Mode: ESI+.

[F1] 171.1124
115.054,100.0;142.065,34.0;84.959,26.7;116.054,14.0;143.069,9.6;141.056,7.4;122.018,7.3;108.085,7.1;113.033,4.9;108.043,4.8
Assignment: Tentative composition C8H15N2O2+. Some main peaks are unassigned, so the spectrum may be mixed. tR 1.9 min.

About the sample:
Organism or sample type: Fusobacterium periodonticum
Instrument: maXis
Study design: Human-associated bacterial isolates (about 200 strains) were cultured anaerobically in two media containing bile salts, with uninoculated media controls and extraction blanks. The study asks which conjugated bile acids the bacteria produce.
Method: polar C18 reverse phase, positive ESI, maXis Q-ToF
Extract: methanol
Material: bacterial culture
Medium: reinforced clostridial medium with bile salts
Time: 72 h anaerobic incubation
Strain: Fusobacterium periodonticum 1_A_54/D10
Dataset: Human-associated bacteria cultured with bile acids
